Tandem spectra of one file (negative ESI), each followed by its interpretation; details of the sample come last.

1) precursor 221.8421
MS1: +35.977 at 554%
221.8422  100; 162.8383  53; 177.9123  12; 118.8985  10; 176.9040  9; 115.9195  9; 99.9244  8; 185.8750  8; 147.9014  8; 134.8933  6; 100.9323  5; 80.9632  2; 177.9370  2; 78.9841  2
Reads as inorganic or metal-containing ion. Estimated probability 0.80. Elutes at 45 s. Energy setting: 25.

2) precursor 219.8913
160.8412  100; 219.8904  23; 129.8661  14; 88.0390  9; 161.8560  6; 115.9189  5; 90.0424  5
Reads as inorganic or metal-containing ion. Estimated probability 0.80. The spectrum may be mixed. Elutes at 45 s. Energy setting: 25.

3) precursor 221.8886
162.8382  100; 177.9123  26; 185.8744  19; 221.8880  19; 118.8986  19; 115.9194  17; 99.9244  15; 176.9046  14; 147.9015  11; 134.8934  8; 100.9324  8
Reads as inorganic or metal-containing ion. Estimated probability 0.80. The spectrum may be mixed. Elutes at 45 s. Energy setting: 25.

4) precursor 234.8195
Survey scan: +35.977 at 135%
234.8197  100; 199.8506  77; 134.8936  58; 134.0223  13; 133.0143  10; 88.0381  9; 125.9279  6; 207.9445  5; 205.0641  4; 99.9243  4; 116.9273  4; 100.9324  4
Reads as inorganic or metal-containing ion. Estimated probability 0.80. Elutes at 46 s. Energy setting: 25.

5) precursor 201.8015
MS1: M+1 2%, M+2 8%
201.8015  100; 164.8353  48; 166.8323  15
Reads as inorganic or metal-containing ion. This scan alone may not settle the call. Estimated probability 0.78. Elutes at 46 s. Energy setting: 25.

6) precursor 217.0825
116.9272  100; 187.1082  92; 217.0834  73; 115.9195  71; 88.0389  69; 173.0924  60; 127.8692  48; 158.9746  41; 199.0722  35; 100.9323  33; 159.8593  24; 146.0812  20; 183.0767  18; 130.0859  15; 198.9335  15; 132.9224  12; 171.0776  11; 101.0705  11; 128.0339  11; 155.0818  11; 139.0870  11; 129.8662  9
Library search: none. No confident formula. Neutral losses: H2O to 199.0722, CO2 to 173.0924, C5H7NO3 to 88.0389. The spectrum may be mixed. Elutes at 47 s. Energy setting: 25.

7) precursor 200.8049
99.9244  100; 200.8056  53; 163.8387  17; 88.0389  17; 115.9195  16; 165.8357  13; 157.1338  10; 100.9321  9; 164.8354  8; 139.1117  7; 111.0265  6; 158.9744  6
Reads as inorganic or metal-containing ion. This scan alone may not settle the call. Estimated probability 0.78. Elutes at 47 s. Energy setting: 25.

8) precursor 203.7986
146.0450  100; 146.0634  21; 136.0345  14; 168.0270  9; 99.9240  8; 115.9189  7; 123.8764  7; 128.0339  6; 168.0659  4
Reads as inorganic or metal-containing ion. This scan alone may not settle the call. Estimated probability 0.78. Elutes at 47 s. Energy setting: 25.

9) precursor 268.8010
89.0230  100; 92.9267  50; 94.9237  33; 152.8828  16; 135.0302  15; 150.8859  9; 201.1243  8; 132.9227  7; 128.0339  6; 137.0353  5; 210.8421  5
Reads as inorganic or metal-containing ion. This scan alone may not settle the call. Estimated probability 0.78. The spectrum may be mixed. Elutes at 47 s. Energy setting: 25.

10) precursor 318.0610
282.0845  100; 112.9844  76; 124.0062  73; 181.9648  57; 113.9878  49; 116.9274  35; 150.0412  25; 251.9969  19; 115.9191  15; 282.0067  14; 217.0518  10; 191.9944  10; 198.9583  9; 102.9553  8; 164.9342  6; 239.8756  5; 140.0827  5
[M+Cl]- of C10H13N5O5; best candidate, uncertain: Guanosine, Nc1nc2c(ncn2C2OC(CO)C(O)C2O)c(=O)[nH]1. The spectrum may be mixed. Elutes at 47 s. Energy setting: 25.

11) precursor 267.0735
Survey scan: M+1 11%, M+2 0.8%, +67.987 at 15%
267.0735  100 "C10H11N4O5- (precursor)"; 135.0302  67 "C4H7O5- loss of C6H4N4"
Likely Inosine, O=c1nc[nH]c2c1ncn2C1OC(CO)C(O)C1O (C10H12N4O5, [M-H]-). Likely class: Purine nucleosides. Estimated probability 0.80. Elutes at 48 s. Energy setting: 25.
Ranked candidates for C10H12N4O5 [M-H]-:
  Inosine, O=c1nc[nH]c2c1ncn2C1OC(CO)C(O)C1O, p=80%
  Allopurinol riboside, OCC1OC(n2ncc3c(O)ncnc32)C(O)C1O, p=10%
  other, p=10%

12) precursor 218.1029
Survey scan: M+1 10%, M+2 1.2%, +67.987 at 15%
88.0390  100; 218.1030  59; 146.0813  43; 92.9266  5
Likely pantothenic acid, CC(C)(CO)C(O)C(=O)NCCC(=O)O (C9H17NO5, [M-H]-). Elutes at 48 s. Energy setting: 25.

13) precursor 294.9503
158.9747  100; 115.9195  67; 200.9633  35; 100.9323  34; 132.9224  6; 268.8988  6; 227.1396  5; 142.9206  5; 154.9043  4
Reads as inorganic or metal-containing ion. Estimated probability 0.80. Elutes at 48 s. Energy setting: 25.

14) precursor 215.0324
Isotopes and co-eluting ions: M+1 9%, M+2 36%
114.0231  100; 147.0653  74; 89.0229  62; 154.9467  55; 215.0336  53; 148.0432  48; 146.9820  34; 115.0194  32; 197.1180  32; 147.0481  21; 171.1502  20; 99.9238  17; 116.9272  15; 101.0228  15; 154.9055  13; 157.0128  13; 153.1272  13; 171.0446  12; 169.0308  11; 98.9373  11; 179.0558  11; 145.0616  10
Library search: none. No confident formula. Neutral losses: HCl to 179.0558. Elutes at 48 s. Energy setting: 25.

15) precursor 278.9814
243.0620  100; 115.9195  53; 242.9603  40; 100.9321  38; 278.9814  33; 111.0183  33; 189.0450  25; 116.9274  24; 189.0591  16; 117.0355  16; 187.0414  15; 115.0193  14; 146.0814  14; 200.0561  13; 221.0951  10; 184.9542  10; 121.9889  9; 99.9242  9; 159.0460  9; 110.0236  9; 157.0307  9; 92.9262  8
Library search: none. No confident formula. Neutral losses: 2 H2O to 242.9603. The spectrum may be mixed. Elutes at 49 s. Energy setting: 25.

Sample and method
Sample origin: Homo sapiens
Acquired on: Thermo Q Exactive Orbitrap
Sample metadata: blank injection
Material: renal cancer cells
Genotype: control shRNA (shNC)
Medium: DMEM with 10% fetal bovine serum
Strain: RCC4
Method: negative ion mode
Extract: methanol-chloroform lipid extraction
Project: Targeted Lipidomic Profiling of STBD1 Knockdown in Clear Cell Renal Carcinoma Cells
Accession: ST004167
